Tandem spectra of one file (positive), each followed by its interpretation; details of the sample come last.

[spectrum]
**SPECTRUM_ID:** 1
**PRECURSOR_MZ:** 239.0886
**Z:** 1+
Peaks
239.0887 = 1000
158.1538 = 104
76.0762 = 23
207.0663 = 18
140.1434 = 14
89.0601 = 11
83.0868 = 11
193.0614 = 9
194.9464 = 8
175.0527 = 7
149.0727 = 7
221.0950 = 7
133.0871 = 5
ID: Small ions: 89.0601 C4H9O2+, 83.0868 C6H11+, 76.0762 C3H10NO+. Eluted at 2.7 min.

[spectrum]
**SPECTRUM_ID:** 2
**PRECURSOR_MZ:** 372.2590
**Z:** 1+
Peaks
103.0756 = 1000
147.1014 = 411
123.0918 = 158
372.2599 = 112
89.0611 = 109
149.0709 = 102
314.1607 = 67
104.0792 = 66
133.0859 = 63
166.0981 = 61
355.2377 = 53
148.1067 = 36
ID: Likely COCCOCCOCCOCCOCCOCCOCCOC (C16H34O8, [M+NH4]+). Estimated probability 0.79. Eluted at 2.7 min.
Assigned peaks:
- 89.0611 C4H9O2+
- 103.0756 C5H11O2+
- 147.1014 C7H15O3+
- 372.2599 C16H38NO8+ precursor
Structure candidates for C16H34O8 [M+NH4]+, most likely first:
- COCCOCCOCCOCCOCCOCCOCCOC (79%)
- not listed (21%)

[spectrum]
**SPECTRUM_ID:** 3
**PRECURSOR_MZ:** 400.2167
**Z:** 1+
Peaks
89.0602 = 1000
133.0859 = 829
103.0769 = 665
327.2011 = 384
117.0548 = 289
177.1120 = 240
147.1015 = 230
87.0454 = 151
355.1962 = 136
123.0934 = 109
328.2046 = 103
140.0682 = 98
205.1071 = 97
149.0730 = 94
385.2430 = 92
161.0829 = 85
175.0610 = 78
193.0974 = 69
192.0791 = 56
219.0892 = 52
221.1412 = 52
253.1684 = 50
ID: Tentative composition C16H34NO10+. The call may need more than this one scan. Estimated probability 0.57. Eluted at 2.7 min.
Assigned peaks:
- 87.0454 C4H7O2+
- 89.0602 C4H9O2+
- 103.0769 C5H11O2+
- 117.0548 C5H9O3+
- 147.1015 C7H15O3+
- 161.0829 C7H13O4+
- 175.0610 C7H11O5+
- 177.1120 C8H17O4+
- 205.1071 C9H17O5+
- 327.2011 C14H31O8+ loss of C2H3NO2
- 355.1962 C15H31O9+ loss of CH3NO

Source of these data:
Sample origin: Homo sapiens
Instrument: Q Exactive
Preparation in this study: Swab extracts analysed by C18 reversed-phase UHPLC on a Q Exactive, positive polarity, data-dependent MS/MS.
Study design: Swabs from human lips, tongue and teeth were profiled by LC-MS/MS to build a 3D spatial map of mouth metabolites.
Method: C18 RP-UHPLC, Q Exactive, positive mode
Material: mouth swab
Data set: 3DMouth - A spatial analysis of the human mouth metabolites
Tags: Human, Swab, Mouth, Teeth
